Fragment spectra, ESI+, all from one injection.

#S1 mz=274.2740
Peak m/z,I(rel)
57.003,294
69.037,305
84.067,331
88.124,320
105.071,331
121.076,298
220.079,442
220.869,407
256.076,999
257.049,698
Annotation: Ion formula probably C16H36NO2+. tR 0.7 min.

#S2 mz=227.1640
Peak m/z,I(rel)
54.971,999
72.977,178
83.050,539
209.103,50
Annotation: Ion formula C13H23O3+; adduct and structure open. A better scan would help confirm this. Some main peaks are unassigned, so the spectrum may be mixed. tR 0.7 min.

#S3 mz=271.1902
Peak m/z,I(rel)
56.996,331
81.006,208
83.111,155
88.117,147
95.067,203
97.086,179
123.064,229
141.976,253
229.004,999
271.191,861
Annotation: Not annotated. tR 0.6 min.

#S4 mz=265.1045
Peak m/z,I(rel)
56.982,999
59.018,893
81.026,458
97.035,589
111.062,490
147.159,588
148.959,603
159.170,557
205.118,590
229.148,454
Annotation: Ion formula probably C12H18NaO5+. Another ion of the same compound would help confirm this. Some main peaks are unassigned, so the spectrum may be mixed. tR 0.6 min.

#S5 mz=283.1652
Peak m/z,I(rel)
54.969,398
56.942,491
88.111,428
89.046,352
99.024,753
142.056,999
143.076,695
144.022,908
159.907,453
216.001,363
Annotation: Ion formula probably C14H23N2O4+. A better scan would help confirm this. Some main peaks are unassigned, so the spectrum may be mixed. tR 0.6 min.

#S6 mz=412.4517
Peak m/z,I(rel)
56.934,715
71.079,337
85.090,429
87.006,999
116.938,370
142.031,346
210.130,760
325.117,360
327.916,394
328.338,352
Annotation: Ion formula probably C27H58NO+. A better scan would help confirm this. Some main peaks are unassigned, so the spectrum may be mixed. tR 0.6 min.

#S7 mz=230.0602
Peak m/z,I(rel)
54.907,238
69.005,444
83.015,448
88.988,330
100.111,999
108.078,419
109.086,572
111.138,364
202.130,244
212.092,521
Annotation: No confident match or formula. tR 0.7 min.

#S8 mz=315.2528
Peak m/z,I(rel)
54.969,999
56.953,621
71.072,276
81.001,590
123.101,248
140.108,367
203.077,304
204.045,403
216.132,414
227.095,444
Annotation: Ion formula probably C18H35O4+. Some main peaks are unassigned, so the spectrum may be mixed. tR 0.7 min.

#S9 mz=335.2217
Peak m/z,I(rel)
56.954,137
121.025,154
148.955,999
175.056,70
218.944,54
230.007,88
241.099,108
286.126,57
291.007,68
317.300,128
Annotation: Ion formula probably C20H31O4+. tR 0.7 min.

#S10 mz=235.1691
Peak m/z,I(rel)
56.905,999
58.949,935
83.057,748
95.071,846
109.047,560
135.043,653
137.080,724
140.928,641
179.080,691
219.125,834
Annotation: Ion formula probably C15H23O2+. Some main peaks are unassigned, so the spectrum may be mixed. tR 0.6 min.

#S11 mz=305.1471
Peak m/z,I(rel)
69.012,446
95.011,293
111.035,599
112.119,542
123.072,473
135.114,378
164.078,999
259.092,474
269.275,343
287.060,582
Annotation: Ion formula probably C14H22N2NaO4+. Another ion of the same compound would help confirm this. tR 0.7 min.

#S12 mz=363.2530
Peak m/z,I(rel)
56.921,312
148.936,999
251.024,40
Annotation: Ion formula probably C22H35O4+. Some main peaks are unassigned, so the spectrum may be mixed. tR 0.7 min.

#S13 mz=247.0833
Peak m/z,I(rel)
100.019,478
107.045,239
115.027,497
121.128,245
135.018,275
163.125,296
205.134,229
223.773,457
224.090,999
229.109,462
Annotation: No confident match or formula. tR 0.7 min.

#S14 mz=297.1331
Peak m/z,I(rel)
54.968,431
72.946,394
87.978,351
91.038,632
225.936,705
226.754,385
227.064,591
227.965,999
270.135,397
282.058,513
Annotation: No confident match or formula. tR 0.7 min.

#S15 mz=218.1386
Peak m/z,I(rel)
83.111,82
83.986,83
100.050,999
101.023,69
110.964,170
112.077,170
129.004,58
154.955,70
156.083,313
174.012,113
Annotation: Ion formula probably C10H20NO4+. Some main peaks are unassigned, so the spectrum may be mixed. tR 0.6 min.

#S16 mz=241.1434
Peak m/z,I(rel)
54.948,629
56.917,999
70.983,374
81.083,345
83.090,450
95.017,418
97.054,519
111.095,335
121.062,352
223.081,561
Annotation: No confident match or formula. tR 0.6 min.

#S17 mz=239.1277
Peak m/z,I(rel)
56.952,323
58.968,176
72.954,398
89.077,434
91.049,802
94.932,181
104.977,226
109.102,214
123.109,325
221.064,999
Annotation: Not annotated. tR 0.7 min.

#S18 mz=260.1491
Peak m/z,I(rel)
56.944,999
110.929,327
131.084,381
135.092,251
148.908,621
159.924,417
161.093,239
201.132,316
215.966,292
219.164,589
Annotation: Ion formula probably C12H22NO5+. A better scan would help confirm this. Some main peaks are unassigned, so the spectrum may be mixed. tR 0.6 min.

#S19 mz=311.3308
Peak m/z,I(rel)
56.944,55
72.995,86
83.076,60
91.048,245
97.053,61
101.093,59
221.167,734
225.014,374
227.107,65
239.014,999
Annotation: Reads as siloxane background ion. A better scan would help confirm this. tR 0.7 min.

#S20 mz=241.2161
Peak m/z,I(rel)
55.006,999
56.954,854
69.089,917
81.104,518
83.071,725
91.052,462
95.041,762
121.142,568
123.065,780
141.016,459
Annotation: Ion formula probably C15H29O2+. Some main peaks are unassigned, so the spectrum may be mixed. tR 0.7 min.

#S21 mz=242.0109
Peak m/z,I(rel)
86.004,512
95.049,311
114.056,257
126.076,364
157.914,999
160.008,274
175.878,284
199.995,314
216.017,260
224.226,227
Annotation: No confident match or formula. tR 0.7 min.

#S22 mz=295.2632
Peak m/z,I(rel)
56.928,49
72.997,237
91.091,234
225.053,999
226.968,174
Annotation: Reads as siloxane background ion. A better scan would help confirm this. tR 0.7 min.

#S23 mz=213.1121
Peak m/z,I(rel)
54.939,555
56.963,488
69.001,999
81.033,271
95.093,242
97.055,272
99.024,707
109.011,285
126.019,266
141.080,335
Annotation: Ion formula probably C11H17O4+. Some main peaks are unassigned, so the spectrum may be mixed. tR 0.7 min.

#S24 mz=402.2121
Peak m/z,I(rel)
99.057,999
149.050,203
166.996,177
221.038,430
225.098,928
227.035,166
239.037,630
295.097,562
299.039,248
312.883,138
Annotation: Ion formula probably C19H32NO8+. A better scan would help confirm this. Some main peaks are unassigned, so the spectrum may be mixed. tR 0.7 min.

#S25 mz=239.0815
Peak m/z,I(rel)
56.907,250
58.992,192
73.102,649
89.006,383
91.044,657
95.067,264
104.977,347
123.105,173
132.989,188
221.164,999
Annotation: No confident match or formula. tR 0.6 min.

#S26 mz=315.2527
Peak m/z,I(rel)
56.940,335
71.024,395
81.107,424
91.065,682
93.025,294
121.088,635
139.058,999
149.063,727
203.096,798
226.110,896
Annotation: Ion formula probably C18H35O4+. A better scan would help confirm this. Some main peaks are unassigned, so the spectrum may be mixed. tR 0.6 min.

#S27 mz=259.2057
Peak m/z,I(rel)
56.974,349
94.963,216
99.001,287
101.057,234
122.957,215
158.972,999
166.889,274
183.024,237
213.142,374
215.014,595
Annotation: No annotation. tR 0.6 min.

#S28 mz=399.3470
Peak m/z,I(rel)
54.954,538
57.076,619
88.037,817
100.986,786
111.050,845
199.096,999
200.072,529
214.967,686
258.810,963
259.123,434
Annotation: Ion formula probably C24H47O4+. Some main peaks are unassigned, so the spectrum may be mixed. tR 0.6 min.

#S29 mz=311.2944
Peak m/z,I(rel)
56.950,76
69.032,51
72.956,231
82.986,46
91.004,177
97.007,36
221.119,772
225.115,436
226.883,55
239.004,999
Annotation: Ion formula probably C20H39O2+. Some main peaks are unassigned, so the spectrum may be mixed. tR 0.6 min.

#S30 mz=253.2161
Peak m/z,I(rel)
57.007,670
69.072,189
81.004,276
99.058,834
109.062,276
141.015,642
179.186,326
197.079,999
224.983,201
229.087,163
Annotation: Ion formula probably C16H29O2+. Some main peaks are unassigned, so the spectrum may be mixed. tR 0.7 min.

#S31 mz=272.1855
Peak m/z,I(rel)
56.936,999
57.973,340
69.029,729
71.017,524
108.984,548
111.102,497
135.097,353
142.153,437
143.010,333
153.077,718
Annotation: Ion formula probably C14H26NO4+. Some main peaks are unassigned, so the spectrum may be mixed. tR 0.7 min.

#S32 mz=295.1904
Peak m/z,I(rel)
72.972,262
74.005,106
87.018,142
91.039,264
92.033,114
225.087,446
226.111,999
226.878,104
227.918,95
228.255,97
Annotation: Ion formula probably C17H27O4+. Some main peaks are unassigned, so the spectrum may be mixed. tR 0.6 min.

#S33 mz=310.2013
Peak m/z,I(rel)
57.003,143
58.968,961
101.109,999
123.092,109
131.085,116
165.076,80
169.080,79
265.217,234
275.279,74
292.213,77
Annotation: Ion formula probably C17H28NO4+. A better scan would help confirm this. Some main peaks are unassigned, so the spectrum may be mixed. tR 0.6 min.

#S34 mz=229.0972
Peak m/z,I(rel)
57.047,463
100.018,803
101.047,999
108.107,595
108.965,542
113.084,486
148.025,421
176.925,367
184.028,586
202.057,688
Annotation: Ion formula probably C13H13N2O2+. Some main peaks are unassigned, so the spectrum may be mixed. tR 0.6 min.

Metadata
Organism or sample type: Homo sapiens
Acquired on: Orbitrap Eclipse
Material: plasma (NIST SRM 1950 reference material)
Method: MS/MS in quadrupole linear ion trap
Data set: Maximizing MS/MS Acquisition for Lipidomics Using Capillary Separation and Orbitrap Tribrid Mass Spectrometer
Keywords: lipidomics, nanoLC, tribrid instrument
Accession: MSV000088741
